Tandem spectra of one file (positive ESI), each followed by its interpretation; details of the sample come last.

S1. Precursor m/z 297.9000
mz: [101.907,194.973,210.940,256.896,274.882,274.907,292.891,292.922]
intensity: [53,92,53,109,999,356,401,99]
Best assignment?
Likely inorganic or metal-containing ion. RT 42 s.

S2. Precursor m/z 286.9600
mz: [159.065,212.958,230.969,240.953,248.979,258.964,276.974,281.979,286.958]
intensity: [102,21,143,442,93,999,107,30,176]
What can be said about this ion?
Likely inorganic or metal-containing ion. RT 34 s.

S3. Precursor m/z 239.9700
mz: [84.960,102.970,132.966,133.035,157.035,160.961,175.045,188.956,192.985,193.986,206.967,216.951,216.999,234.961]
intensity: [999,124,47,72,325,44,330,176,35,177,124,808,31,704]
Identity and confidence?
Likely inorganic or metal-containing ion. RT 32 s.

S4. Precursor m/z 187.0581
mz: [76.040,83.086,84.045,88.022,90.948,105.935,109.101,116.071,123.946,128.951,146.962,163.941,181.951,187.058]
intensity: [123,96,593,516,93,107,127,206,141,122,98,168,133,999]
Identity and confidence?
Tentative composition C6H12NaO5+. This scan alone may not settle the call. Some main peaks are unassigned, so the spectrum may be mixed. RT 51 s.

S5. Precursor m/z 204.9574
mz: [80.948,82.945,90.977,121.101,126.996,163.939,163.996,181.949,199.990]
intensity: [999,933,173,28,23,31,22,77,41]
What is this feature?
Likely inorganic or metal-containing ion. RT 36 s.

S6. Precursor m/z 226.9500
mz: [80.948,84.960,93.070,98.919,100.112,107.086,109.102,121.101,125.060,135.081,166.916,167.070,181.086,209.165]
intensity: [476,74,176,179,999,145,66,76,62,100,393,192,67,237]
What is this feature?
Likely inorganic or metal-containing ion. This scan alone may not settle the call. RT 37 s.

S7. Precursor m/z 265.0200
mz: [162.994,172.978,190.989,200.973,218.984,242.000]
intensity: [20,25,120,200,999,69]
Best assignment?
Likely inorganic or metal-containing ion. RT 34 s.

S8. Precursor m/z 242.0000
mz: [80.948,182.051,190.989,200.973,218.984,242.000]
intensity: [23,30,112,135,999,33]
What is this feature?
Likely inorganic or metal-containing ion. RT 35 s.

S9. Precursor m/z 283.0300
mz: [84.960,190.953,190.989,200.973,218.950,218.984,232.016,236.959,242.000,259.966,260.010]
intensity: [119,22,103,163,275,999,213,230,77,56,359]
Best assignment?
Likely inorganic or metal-containing ion. RT 34 s.

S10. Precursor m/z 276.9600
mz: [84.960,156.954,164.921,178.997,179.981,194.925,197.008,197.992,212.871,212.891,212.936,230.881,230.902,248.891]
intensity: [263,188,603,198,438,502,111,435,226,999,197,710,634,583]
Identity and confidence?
Likely inorganic or metal-containing ion. RT 43 s.

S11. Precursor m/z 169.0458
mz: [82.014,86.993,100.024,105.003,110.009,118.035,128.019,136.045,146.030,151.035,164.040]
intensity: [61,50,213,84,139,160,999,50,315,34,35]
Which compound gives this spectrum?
Reads as magnesium adduct ion (MgC5H9N2O3+). RT 33 s.

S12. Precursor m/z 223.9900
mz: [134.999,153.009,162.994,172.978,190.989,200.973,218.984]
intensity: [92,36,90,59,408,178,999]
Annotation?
Likely metal adduct ion. RT 33 s.

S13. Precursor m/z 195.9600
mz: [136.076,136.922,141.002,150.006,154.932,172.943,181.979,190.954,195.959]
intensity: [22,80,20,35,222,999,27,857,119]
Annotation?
Likely inorganic or metal-containing ion. RT 42 s.

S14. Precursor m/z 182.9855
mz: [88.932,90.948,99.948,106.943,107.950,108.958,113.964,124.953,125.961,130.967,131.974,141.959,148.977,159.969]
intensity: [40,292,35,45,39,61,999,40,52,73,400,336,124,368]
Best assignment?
Likely inorganic or metal-containing ion. RT 31 s.

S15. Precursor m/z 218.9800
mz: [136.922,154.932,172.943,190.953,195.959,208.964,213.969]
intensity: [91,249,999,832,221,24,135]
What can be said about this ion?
Likely inorganic or metal-containing ion. RT 40 s.

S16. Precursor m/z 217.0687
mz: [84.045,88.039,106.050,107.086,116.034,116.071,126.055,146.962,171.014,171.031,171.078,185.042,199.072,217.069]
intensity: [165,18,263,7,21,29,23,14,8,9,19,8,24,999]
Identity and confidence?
Tentative composition C7H14NaO6+. This scan alone may not settle the call. RT 50 s.

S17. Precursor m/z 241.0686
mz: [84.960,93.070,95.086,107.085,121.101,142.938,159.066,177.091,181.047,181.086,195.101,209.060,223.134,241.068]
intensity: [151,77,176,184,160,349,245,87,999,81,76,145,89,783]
ion: [null,"C7H9+ (C2H5NaO6 lost)","C7H11+ (C2H3NaO6 lost)",null,null,null,"C7H11O4+ (C2H3NaO2 lost)",null,"C7H10NaO4+ (C2H4O2 lost)",null,null,null,null,"precursor"]
What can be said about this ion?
Tentatively triacetin, CC(=O)OCC(COC(C)=O)OC(C)=O or a related isomer (C9H14O6, [M+Na]+). RT 49 s.
Possible structures for C9H14O6 [M+Na]+ (probability): 0.13 triacetin, CC(=O)OCC(COC(C)=O)OC(C)=O; 0.87 not listed

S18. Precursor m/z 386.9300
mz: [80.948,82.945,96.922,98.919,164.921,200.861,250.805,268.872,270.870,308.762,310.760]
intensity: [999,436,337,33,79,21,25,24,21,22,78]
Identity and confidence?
Likely inorganic or metal-containing ion. RT 37 s.

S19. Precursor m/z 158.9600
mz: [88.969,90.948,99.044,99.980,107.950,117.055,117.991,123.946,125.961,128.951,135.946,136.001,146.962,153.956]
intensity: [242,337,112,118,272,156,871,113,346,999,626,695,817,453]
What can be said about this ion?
Likely inorganic or metal-containing ion. This scan alone may not settle the call. RT 31 s.

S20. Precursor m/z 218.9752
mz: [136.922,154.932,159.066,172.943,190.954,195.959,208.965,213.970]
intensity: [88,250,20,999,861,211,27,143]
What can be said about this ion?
Likely inorganic or metal-containing ion. RT 46 s.

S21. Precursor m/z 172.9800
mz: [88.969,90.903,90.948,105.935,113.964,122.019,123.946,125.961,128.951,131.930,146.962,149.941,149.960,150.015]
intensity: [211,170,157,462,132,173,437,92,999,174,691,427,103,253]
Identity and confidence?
Likely inorganic or metal-containing ion. RT 48 s.

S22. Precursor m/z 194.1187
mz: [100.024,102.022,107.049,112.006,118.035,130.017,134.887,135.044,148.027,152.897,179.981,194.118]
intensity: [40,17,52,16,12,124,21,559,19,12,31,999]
ion: [null,null,"C7H7O+ (C4H9NO lost)",null,null,null,null,"C8H7O2+ (C3H9N lost)",null,null,null,"precursor"]
What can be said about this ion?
Tentative composition C11H16NO2+. This scan alone may not settle the call. RT 39 s.

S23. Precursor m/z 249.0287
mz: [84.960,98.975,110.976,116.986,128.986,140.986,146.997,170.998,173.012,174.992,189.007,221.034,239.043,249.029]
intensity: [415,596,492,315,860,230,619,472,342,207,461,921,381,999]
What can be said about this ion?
Reads as calcium adduct ion (CaC7H13O7+). RT 51 s.

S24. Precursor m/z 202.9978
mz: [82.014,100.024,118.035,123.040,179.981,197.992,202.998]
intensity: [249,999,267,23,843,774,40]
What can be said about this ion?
Reads as magnesium adduct ion (MgC4H7N2O4S+). RT 40 s.

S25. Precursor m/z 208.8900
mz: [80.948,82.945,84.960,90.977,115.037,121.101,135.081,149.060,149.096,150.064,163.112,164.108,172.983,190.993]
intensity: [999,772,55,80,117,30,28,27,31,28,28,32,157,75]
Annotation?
Likely inorganic or metal-containing ion. RT 37 s.

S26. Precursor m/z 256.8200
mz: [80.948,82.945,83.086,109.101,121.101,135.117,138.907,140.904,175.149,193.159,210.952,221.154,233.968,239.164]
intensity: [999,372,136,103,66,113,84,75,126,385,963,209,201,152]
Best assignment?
Likely inorganic or metal-containing ion. This scan alone may not settle the call. RT 39 s.

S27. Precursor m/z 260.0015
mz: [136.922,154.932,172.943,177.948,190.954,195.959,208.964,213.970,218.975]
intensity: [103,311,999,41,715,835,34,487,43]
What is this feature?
Likely inorganic or metal-containing ion. RT 43 s.

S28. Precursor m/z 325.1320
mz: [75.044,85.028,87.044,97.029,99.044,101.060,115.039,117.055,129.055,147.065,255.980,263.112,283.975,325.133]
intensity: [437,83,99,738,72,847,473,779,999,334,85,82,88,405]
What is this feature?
Tentative formulas, best first: C13H25O7S+, score 0.69; C15H22N2O4P+, score 0.27. The first would be C13H24O7S as [M+H]+. Under C13H25O7S+: peaks explained: 263.112 C11H19O7+, 147.065 C6H11O4+, 129.055 C6H9O3+, 117.055 C5H9O3+, 115.039 C5H7O3+, 101.060 C5H9O2+, 99.044 C5H7O2+, 97.029 C5H5O2+, 87.044 C4H7O2+, 85.028 C4H5O2+, 75.044 C3H7O2+. RT 52 s.

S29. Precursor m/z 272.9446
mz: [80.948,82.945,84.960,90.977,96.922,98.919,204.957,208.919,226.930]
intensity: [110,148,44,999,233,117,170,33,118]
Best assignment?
Likely inorganic or metal-containing ion. RT 35 s.

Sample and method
Source given for the study: environmental samples
Acquired on: Q Exactive
Preparation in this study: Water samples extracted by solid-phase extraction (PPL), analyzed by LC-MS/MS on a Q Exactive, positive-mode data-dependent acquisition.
Setting: coral reef, Moorea
Material: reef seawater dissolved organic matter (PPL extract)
Extract: solid-phase extraction (PPL)
Study: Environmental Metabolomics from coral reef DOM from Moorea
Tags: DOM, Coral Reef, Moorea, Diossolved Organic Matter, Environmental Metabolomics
